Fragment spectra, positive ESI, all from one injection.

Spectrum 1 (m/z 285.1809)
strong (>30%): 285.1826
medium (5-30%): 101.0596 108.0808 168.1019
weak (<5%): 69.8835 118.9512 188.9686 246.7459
Tentative formulas, best first: C14H25N2O4+ (score 0.11, explains 55%). Fragments with one fitting formula: 168.1019 C9H14NO2+, 108.0808 C7H10N+, 101.0596 C5H9O2+. Retention time: 2.3 min.

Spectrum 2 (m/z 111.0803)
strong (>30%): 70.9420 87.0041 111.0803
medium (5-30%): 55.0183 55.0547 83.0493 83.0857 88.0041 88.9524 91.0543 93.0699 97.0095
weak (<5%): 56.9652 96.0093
Composition C7H11O+; not identified further. Retention time: 2.3 min.

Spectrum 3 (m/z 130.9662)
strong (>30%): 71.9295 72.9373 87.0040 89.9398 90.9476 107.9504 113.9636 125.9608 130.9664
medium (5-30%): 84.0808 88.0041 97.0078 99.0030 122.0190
Probably not a sample metabolite as such: iron adduct ion, FeC2H5NO2+. Retention time: 2.3 min.

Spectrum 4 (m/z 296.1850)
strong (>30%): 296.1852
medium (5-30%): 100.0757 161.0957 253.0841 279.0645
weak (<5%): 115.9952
Composition C16H26NO4+; not identified further. A better scan would help confirm this. Retention time: 2.3 min.

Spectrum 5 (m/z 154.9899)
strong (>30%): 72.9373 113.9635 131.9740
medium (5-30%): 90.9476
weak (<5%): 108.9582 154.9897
Reads as inorganic or metal-containing ion. Retention time: 2.4 min.

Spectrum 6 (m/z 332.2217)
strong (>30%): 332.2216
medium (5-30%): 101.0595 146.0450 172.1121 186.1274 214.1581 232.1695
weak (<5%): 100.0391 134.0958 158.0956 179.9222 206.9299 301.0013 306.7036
Ion formula probably C20H30NO3+. A better scan would help confirm this. Retention time: 2.4 min.
Fragment ions: 332.2216 C20H30NO3+ precursor; 232.1695 C15H22NO+; 214.1581 C15H20N+; 186.1274 C13H16N+; 172.1121 C12H14N+; 158.0956 C11H12N+; 134.0958 C9H12N+; 101.0595 C5H9O2+; 100.0391 C4H6NO2+

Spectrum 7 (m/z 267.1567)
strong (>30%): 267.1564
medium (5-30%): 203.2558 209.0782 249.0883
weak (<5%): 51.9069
Ion formula probably C13H24NaO4+. A better scan would help confirm this. Retention time: 2.4 min.

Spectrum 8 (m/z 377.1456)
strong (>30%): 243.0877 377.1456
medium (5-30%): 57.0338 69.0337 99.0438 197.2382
Tentatively Riboflavin, Cc1cc2nc3c(=O)[nH]c(=O)nc-3n(CC(O)C(O)C(O)CO)c2cc1C (C17H20N4O6, [M+H]+). Class: Pteridines and derivatives. Retention time: 2.5 min.
Fragment ions: 377.1456 C17H21N4O6+ precursor; 243.0877 C12H11N4O2+; 99.0438 C5H7O2+; 69.0337 C4H5O+; 57.0338 C3H5O+
Candidates for C17H20N4O6 [M+H]+, with the chance of each: 0.61 Riboflavin, Cc1cc2nc3c(=O)[nH]c(=O)nc-3n(CC(O)C(O)C(O)CO)c2cc1C; 0.05 Cc1ccc2c(nc3c(=O)[nH]c(=O)nc-3n2CC(O)C(O)C(O)CO)c1C; 0.05 Cc1cccc2c1nc1c(=O)n(C)c(=O)nc-1n2CC(O)C(O)C(O)CO; 0.04 Cc1ccc2nc3c(=O)[nH]c(=O)nc-3n(CC(O)C(O)C(O)CO)c2c1C; 0.25 none of these

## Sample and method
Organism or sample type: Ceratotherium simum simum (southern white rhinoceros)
Instrument: Q Exactive
Latitude and longitude as deposited: 32.88 N, 117.23 W
Method: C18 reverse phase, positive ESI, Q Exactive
Material: feces
Setting: zoo
Health: healthy
Extract: methanol-water (1:1)
Sex: female
Study: SD Zoo - Rhino fecal samples 2019
